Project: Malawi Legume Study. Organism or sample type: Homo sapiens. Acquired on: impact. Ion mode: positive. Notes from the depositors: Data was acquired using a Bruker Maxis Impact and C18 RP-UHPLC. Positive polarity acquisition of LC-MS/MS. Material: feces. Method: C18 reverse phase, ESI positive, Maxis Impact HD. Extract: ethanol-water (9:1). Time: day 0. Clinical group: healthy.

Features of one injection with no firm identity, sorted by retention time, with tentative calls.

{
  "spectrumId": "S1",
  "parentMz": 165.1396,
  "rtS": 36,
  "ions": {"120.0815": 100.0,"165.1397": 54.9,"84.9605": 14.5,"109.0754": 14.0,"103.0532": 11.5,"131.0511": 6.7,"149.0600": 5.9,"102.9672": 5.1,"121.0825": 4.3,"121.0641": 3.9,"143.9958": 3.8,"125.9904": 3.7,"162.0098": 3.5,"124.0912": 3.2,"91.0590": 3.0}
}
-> Likely formula C10H16N2 ([M+H]+, ion C10H17N2+). This scan alone may not settle the call. (p = 0.81).
Fragment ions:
  165.1397 precursor
  120.0815 C8H10N+ loss of C2H7N
  109.0754 C6H9N2+ loss of C4H8
Structure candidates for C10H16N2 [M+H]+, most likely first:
  4-[2-(dimethylamino)ethyl]aniline, CN(C)CCc1ccc(N)cc1 10%
  other 90%

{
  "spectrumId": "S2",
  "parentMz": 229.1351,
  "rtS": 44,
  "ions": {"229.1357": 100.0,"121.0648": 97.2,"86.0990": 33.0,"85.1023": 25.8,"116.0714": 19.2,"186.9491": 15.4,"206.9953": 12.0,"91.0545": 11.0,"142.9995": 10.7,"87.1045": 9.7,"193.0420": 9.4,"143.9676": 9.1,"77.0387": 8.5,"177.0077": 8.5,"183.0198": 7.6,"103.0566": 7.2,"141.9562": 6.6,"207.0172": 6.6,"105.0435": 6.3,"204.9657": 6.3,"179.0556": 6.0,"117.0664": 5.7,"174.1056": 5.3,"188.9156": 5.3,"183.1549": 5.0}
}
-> Composition C14H17N2O+; not identified further. This scan alone may not settle the call. (p = 0.92).
Fragment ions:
  229.1357 precursor
  121.0648 C8H9O+ loss of C6H8N2
  105.0435 C6H5N2+ loss of C8H12O
  91.0545 C7H7+ loss of C7H10N2O
  85.1023 C6H13+ loss of C8H4N2O
  77.0387 C6H5+ loss of C8H12N2O

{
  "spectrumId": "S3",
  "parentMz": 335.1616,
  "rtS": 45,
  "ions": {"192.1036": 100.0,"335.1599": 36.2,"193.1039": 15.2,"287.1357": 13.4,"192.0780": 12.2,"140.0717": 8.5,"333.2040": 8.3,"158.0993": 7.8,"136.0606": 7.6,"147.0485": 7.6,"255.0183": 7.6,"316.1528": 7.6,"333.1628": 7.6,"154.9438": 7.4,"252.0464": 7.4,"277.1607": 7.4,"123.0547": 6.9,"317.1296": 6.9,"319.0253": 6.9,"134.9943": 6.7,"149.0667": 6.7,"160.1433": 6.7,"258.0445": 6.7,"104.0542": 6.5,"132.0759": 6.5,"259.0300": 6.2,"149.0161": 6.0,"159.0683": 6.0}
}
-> Small ions: 140.0717 C7H10NO2+.
